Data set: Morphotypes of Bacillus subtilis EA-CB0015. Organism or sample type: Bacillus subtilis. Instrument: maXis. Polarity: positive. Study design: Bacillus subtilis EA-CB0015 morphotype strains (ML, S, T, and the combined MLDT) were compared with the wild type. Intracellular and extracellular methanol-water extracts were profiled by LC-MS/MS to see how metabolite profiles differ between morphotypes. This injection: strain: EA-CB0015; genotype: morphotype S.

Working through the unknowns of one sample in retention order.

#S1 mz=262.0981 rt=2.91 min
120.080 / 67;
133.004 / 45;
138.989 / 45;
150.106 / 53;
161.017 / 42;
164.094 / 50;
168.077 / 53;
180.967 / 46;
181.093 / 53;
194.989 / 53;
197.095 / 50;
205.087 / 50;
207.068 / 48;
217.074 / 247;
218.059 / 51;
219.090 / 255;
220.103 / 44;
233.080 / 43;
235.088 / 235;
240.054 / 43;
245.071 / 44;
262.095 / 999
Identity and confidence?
Losses from the precursor: NH3 to 245.071, HCN to 235.088.

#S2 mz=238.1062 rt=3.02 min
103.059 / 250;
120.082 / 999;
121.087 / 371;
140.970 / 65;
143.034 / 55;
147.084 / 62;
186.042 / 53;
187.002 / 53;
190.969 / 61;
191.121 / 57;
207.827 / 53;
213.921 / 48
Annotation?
C12H16NO4+; most likely C12H15NO4 as [M+H]+. No structure assigned. This scan alone may not settle the call.

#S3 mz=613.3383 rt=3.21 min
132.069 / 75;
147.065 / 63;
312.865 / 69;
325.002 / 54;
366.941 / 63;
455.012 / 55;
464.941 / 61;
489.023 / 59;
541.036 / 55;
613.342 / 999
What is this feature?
Ion formula C26H54NaO14+; adduct and structure open. Another ion of the same compound would help confirm this.

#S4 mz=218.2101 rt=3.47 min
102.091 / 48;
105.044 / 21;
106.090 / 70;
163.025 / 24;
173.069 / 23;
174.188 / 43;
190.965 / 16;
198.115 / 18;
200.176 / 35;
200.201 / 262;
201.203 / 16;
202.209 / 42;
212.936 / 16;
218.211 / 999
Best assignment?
Losses from the precursor: H2O to 200.201. Fragment formulas: 200.201 C12H26NO+, 102.091 C5H12NO+. C12H28NO2+; most likely C12H27NO2 as [M+H]+. No structure assigned.
Possible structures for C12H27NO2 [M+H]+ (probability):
  2-[2-hydroxyethyl(octyl)amino]ethanol, CCCCCCCCN(CCO)CCO: 0.43
  not listed: 0.57

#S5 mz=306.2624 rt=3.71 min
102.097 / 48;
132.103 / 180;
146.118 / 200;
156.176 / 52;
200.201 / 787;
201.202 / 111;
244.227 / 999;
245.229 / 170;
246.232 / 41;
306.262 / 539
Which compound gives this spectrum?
Tentatively 2-[2-[2-(2-hydroxyethoxy)ethyl-octylamino]ethoxy]ethanol, CCCCCCCCN(CCOCCO)CCOCCO (C16H35NO4, [M+H]+).
Possible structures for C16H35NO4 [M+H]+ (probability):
  2-[2-[2-(2-hydroxyethoxy)ethyl-octylamino]ethoxy]ethanol, CCCCCCCCN(CCOCCO)CCOCCO: 0.67
  not listed: 0.33

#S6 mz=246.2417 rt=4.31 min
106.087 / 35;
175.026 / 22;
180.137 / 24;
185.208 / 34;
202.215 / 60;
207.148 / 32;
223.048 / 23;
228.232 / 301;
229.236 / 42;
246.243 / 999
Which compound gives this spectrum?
Losses from the precursor: H2O to 228.232. Ion formula C14H32NO2+; adduct and structure open. This scan alone may not settle the call.
Possible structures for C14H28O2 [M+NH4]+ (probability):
  Myristic acid, CCCCCCCCCCCCCC(=O)O: 0.30
  not listed: 0.70

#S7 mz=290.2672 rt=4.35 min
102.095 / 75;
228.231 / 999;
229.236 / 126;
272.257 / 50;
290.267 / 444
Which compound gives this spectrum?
Fragments: 272.257 C16H34NO2+, 228.231 C14H30NO+. C16H36NO3+; most likely C16H35NO3 as [M+H]+. No structure assigned.
Possible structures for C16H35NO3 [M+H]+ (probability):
  N,N-bis(2-hydroxyethyl)dodecan-1-amine oxide, CCCCCCCCCCCC[N+]([O-])(CCO)CCO: 0.23
  2-[decyl-[2-(2-hydroxyethoxy)ethyl]amino]ethanol, CCCCCCCCCCN(CCO)CCOCCO: 0.21
  1-[bis(2-hydroxyethyl)amino]dodecan-2-ol, CCCCCCCCCCC(O)CN(CCO)CCO: 0.05
  not listed: 0.51

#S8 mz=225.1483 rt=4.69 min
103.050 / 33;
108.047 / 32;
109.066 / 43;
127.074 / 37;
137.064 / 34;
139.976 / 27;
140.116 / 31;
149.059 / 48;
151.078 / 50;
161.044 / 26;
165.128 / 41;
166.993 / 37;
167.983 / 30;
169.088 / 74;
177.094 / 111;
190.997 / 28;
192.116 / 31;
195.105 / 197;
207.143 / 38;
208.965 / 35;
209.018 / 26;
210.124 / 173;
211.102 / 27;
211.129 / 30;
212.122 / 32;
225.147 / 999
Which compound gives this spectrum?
Losses from the precursor: C4H8 to 169.088, C2H4O2 to 165.128. Assigned ions: 169.088 C9H13O3+, 109.066 C7H9O+. Tentative composition C13H21O3+.

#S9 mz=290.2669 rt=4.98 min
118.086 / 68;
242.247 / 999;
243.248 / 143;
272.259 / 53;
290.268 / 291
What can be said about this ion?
C16H36NO3+; most likely C16H35NO3 as [M+H]+. No structure assigned.
Possible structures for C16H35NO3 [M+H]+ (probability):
  N,N-bis(2-hydroxyethyl)dodecan-1-amine oxide, CCCCCCCCCCCC[N+]([O-])(CCO)CCO: 0.46
  not listed: 0.54

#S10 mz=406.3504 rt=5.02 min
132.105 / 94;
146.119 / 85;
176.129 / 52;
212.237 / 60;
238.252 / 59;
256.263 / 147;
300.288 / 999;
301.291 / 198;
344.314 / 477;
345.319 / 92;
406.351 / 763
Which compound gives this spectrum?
Fragment formulas: 344.314 C20H42NO3+, 300.288 C18H38NO2+, 256.263 C16H34NO+, 146.119 C7H16NO2+. [M+H]+ of C22H47NO5; a weak lead is CCCCCCCCCCCCN(CCOCCO)CCOCCOCCO or something close to it. Class: Organonitrogen compounds.
Possible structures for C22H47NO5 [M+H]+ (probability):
  CCCCCCCCCCCCN(CCOCCO)CCOCCOCCO: 0.67
  not listed: 0.33

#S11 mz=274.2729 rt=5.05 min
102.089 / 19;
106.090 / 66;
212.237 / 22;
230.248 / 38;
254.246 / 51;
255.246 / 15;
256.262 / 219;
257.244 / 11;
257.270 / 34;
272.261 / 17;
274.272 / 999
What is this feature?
Losses from the precursor: H2O to 256.262. Peaks explained: 256.262 C16H34NO+, 230.248 C14H32NO+. [M+H]+ of C16H35NO2; a weak lead is Lauryldiethanolamine, CCCCCCCCCCCCN(CCO)CCO or something close to it.
Possible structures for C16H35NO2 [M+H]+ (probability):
  Lauryldiethanolamine, CCCCCCCCCCCCN(CCO)CCO: 0.45
  not listed: 0.55

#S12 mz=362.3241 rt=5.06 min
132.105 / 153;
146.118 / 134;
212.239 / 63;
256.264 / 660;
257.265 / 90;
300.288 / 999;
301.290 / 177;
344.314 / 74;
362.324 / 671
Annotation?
Tentative composition C20H44NO4+. This scan alone may not settle the call.

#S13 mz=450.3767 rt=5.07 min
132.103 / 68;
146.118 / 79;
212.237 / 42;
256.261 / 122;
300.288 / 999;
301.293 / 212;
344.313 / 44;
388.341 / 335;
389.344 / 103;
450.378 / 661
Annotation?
Fragment formulas: 388.341 C22H46NO4+, 300.288 C18H38NO2+, 212.237 C14H30N+, 146.118 C7H16NO2+, 132.103 C6H14NO2+. C24H52NO6+; most likely C24H51NO6 as [M+H]+. No structure assigned.
Possible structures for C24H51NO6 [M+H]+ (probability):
  CCCCCCCCCCCCN(CCOCCO)CCOCCOCCOCCO (in silico): 0.16
  CCCCCCCCCCCCN(CCOCCOCCO)CCOCCOCCO: 0.08
  not listed: 0.76

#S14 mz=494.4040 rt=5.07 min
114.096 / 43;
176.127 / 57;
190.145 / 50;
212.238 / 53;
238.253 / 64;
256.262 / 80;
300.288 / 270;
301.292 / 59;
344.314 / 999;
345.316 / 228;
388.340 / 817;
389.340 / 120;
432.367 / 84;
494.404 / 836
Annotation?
Fragment formulas: 388.340 C22H46NO4+, 344.314 C20H42NO3+, 300.288 C18H38NO2+. C26H56NO7+; most likely C26H55NO7 as [M+H]+. No structure assigned.
Possible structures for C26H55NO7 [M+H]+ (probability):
  CCCCCCCCCCCCN(CCOCCOCCO)CCOCCOCCOCCO (in silico): 0.16
  CCCCCCCCCCCCN(CCOCCO)CCOCCOCCOCCOCCO (in silico): 0.03
  not listed: 0.81

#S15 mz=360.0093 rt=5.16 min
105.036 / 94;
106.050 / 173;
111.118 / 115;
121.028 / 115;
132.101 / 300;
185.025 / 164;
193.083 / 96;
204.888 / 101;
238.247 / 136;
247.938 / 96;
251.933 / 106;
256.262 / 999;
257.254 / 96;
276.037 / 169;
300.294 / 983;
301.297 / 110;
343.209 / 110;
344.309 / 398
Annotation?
Fragments with one fitting formula: 111.118 C8H15+, 106.050 C3H8NO3+.

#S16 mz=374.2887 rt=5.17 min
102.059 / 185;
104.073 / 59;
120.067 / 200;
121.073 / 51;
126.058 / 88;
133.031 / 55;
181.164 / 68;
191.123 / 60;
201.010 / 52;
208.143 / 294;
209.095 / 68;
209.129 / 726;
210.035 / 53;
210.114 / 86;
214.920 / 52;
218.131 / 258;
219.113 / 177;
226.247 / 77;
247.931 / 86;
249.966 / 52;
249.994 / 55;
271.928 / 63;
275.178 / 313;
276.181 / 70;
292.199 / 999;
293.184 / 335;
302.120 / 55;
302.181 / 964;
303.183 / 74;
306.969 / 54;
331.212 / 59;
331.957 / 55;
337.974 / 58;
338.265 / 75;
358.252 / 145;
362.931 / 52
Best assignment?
Ion formula C20H40NO5+; adduct and structure open. This scan alone may not settle the call. Much of the strong signal is not assigned to this ion.
